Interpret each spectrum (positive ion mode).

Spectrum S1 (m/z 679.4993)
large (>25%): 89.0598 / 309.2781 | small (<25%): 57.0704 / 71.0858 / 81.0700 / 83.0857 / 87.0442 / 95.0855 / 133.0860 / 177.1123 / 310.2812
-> [M+H]+ of C36H70O11; a weak lead is CCCCCCCCC=CCCCCCCCC(=O)OCCOCCOCCOCCOCCOCCOCCOCCOCCO or something close to it. Likely class: Fatty Acyls. Confidence 0.63. tR 8.1 min.
Candidates for C36H70O11 [M+H]+, with the chance of each: 63% CCCCCCCCC=CCCCCCCCC(=O)OCCOCCOCCOCCOCCOCCOCCOCCOCCO; 37% something else
Assigned peaks: m/z 57.0704 C4H9+; m/z 71.0858 C5H11+; m/z 81.0700 C6H9+; m/z 83.0857 C6H11+; m/z 87.0442 C4H7O2+; m/z 89.0598 C4H9O2+; m/z 95.0855 C7H11+; m/z 177.1123 C8H17O4+; m/z 309.2781 C20H37O2+

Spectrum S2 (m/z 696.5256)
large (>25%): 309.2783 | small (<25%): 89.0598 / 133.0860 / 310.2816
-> [M+NH4]+ of C36H70O11; a weak lead is CCCCCCCCC=CCCCCCCCC(=O)OCCOCCOCCOCCOCCOCCOCCOCCOCCO or something close to it. Likely class: Fatty Acyls. Confidence 0.65. tR 8.1 min.
Candidates for C36H70O11 [M+NH4]+, with the chance of each: 65% CCCCCCCCC=CCCCCCCCC(=O)OCCOCCOCCOCCOCCOCCOCCOCCOCCO; 35% something else
Assigned peaks: m/z 89.0598 C4H9O2+; m/z 309.2783 C20H37O2+

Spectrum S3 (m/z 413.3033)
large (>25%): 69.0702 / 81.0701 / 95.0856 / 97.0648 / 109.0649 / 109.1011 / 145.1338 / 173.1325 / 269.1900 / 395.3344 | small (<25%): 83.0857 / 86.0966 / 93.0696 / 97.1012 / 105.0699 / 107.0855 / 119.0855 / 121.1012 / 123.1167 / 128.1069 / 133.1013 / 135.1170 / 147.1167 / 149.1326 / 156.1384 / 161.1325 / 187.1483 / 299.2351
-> Low-mass fragments fit 173.1325 C13H17+, 161.1325 C12H17+, 156.1384 C9H18NO+, 149.1326 C11H17+, 147.1167 C11H15+, 145.1338 C7H17N2O+, 135.1170 C10H15+, 128.1069 C7H14NO+, 123.1167 C9H15+, 119.0855 C9H11+, 109.1011 C8H13+, 109.0649 C7H9O+, 107.0855 C8H11+, 105.0699 C8H9+, 97.1012 C7H13+, 97.0648 C6H9O+, 95.0856 C7H11+, 93.0696 C7H9+, 86.0966 C5H12N+, 83.0857 C6H11+, 81.0701 C6H9+, 69.0702 C5H9+. tR 8.1 min.

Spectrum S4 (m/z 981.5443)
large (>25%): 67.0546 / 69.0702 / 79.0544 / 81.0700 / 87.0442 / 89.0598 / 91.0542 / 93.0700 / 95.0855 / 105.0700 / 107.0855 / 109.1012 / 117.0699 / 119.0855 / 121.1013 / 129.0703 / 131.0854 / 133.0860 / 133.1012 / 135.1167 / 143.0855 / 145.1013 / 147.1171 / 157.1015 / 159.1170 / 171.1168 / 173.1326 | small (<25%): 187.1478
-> Low-mass fragments fit 173.1326 C13H17+, 171.1168 C13H15+, 159.1170 C12H15+, 157.1015 C12H13+, 147.1171 C11H15+, 145.1013 C11H13+, 143.0855 C11H11+, 135.1167 C10H15+, 131.0854 C10H11+, 129.0703 C10H9+, 119.0855 C9H11+, 117.0699 C9H9+, 109.1012 C8H13+, 107.0855 C8H11+, 105.0700 C8H9+, 95.0855 C7H11+, 93.0700 C7H9+, 91.0542 C7H7+, 89.0598 C4H9O2+, 87.0442 C4H7O2+, 81.0700 C6H9+, 79.0544 C6H7+, 69.0702 C5H9+, 67.0546 C5H7+. Commonly read as 91.0542 (benzyl or tropylium), 89.0598 (polyethylene glycol unit), though other structures fit. tR 8.1 min.

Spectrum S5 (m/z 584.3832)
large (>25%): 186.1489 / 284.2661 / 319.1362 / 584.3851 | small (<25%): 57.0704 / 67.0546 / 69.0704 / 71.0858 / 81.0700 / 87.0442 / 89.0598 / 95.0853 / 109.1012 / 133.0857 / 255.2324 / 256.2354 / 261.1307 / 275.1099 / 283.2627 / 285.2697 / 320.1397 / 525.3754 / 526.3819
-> Tentative composition C30H56NaO9+. The selected precursor is its M+1 isotope peak. Confidence 0.64. tR 8.1 min.

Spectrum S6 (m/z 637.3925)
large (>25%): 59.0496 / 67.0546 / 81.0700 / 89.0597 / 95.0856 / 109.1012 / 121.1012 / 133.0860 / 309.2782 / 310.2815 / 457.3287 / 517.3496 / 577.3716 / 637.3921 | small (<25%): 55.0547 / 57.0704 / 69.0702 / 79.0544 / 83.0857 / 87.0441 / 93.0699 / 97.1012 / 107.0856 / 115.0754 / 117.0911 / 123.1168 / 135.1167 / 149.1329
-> Tentative composition C33H58NaO10+. Confidence 0.52. tR 8.1 min.
Assigned peaks: m/z 55.0547 C4H7+; m/z 57.0704 C4H9+; m/z 59.0496 C3H7O+; m/z 67.0546 C5H7+; m/z 69.0702 C5H9+; m/z 79.0544 C6H7+; m/z 81.0700 C6H9+; m/z 83.0857 C6H11+; m/z 87.0441 C4H7O2+; m/z 89.0597 C4H9O2+; m/z 93.0699 C7H9+; m/z 95.0856 C7H11+; m/z 97.1012 C7H13+; m/z 107.0856 C8H11+; m/z 109.1012 C8H13+; m/z 115.0754 C6H11O2+; m/z 117.0911 C6H13O2+; m/z 123.1168 C9H15+; m/z 135.1167 C10H15+; m/z 149.1329 C11H17+; m/z 309.2782 C20H37O2+; m/z 457.3287 C27H46NaO4+ (loss of C6H12O6); m/z 517.3496 C29H50NaO6+ (loss of C4H8O4); m/z 577.3716 C31H54NaO8+ (loss of C2H4O2); m/z 637.3921 C33H58NaO10+ precursor

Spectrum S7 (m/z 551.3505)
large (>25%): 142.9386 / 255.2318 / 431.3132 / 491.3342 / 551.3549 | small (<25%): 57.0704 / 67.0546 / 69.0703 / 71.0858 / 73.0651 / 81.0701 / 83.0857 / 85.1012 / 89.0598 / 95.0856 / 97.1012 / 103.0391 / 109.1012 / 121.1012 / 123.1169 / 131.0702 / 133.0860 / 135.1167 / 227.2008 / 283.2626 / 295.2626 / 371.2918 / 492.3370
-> Low-mass fragments fit 131.0702 C6H11O3+, 123.1169 C9H15+, 109.1012 C8H13+, 97.1012 C7H13+, 95.0856 C7H11+, 89.0598 C4H9O2+, 83.0857 C6H11+, 81.0701 C6H9+, 71.0858 C5H11+, 69.0703 C5H9+, 67.0546 C5H7+, 57.0704 C4H9+. Commonly read as 89.0598 (polyethylene glycol unit), though other structures fit. tR 8.1 min.

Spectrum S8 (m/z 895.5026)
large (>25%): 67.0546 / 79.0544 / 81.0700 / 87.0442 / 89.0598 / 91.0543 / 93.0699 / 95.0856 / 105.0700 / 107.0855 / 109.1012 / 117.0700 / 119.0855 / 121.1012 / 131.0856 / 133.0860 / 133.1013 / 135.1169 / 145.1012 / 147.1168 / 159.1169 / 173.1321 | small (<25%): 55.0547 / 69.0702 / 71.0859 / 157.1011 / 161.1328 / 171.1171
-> Low-mass fragments fit 173.1321 C13H17+, 171.1171 C13H15+, 161.1328 C12H17+, 159.1169 C12H15+, 157.1011 C12H13+, 147.1168 C11H15+, 145.1012 C11H13+, 135.1169 C10H15+, 131.0856 C10H11+, 119.0855 C9H11+, 117.0700 C9H9+, 109.1012 C8H13+, 107.0855 C8H11+, 105.0700 C8H9+, 95.0856 C7H11+, 93.0699 C7H9+, 91.0543 C7H7+, 89.0598 C4H9O2+, 87.0442 C4H7O2+, 81.0700 C6H9+, 79.0544 C6H7+, 71.0859 C5H11+, 69.0702 C5H9+, 67.0546 C5H7+, 55.0547 C4H7+. Commonly read as 91.0543 (benzyl or tropylium), 89.0598 (polyethylene glycol unit), though other structures fit. tR 8.1 min.

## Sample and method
Sample origin: Homo sapiens
Mass spectrometer: Q Exactive
Study design: Untargeted metabolomics of stool from healthy participants, part of a study of eating behavior development.
Sample: material: stool; extract: ethanol-water (9:1); clinical group: healthy; method: C18 RP-UHPLC, Q Exactive, positive mode
Study: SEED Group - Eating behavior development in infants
